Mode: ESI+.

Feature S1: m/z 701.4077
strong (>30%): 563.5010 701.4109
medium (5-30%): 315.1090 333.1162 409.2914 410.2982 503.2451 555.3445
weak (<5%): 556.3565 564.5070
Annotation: Tentative composition C34H62NaO13+. Confidence 0.71. Retention 259 s.
Chance of each structure for C34H62O13 [M+Na]+: CCCCCCCCCC(CC(=O)O)OC(=O)CC(CCCCCCC)OC1OC(C)C(O)C(O)C1OC1OC(C)C(O)C(O)C1O 0.13; not listed 0.87
Peaks: 315.1090 C14H19O8+; 555.3445 C28H52NaO9+; 701.4109 C34H62NaO13+ precursor

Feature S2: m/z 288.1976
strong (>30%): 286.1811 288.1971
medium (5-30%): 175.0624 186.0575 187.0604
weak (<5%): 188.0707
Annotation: Reads as calcium adduct ion (CaC17H30N+). Confidence 0.56. Retention 303 s.

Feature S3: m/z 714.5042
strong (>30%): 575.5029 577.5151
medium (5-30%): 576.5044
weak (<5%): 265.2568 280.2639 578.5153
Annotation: Tentative composition C39H73NO8P+. Class: Glycerophospholipids. Confidence 0.79. Retention 352 s.
Peaks: 280.2639 C18H34NO+; 575.5029 C37H67O4+; 578.5153 C36H68NO4+

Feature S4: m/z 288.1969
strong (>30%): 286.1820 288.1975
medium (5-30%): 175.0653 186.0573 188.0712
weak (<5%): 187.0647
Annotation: Composition C18H26NO2+; not identified further. Retention 365 s.

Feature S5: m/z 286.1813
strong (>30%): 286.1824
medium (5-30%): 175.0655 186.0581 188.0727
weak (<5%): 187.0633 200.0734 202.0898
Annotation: Reads as calcium adduct ion (CaC15H29NNa+). Confidence 0.79. Retention 369 s.

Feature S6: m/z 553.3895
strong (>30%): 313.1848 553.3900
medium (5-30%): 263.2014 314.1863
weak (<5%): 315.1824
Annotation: Likely formula C30H58O5S ([M+Na]+, ion C30H58NaO5S+). Confidence 0.71. Retention 413 s.
Chance of each structure for C30H58O5S [M+Na]+: Didodecyl 3,3'-sulphinylbispropionate, CCCCCCCCCCCCOC(=O)CC[S+]([O-])CCC(=O)OCCCCCCCCCCCC 0.37; not listed 0.63
Peaks: 313.1848 C17H29O3S+; 553.3900 C30H58NaO5S+ precursor

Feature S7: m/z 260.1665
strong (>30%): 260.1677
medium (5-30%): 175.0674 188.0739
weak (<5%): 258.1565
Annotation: Reads as calcium adduct ion (CaC15H26N+). Confidence 0.58. Retention 457 s.

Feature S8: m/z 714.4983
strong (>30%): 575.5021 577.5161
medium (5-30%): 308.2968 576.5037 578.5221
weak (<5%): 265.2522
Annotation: Likely the lipid PE 32:0 (C37H74NO8P, [M+Na]+). Another ion of the same compound would help confirm this. Confidence 0.86. Retention 581 s.
Peaks: 308.2968 C20H38NO+; 575.5021 C35H68NaO4+; 577.5161 C35H70NaO4+

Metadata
Species: Pseudomonas
Instrument: micrOTOF-Q II
Preparation in this study: Isolates cultured and extracted; LC-MS/MS on a Bruker micrOTOF-Q II.
Study design: A collection of 262 Pseudomonas isolates was cultured and extracted for LC-MS/MS to survey specialized metabolites. The runs are individual isolates without a defined comparison design.
Sample: method: micrOTOF-Q II LC-MS/MS
Project: 262 Pseudomonas Collection
Keywords: Pseudomonas, Natural Prodcuts, Specialized Metabolites
Repository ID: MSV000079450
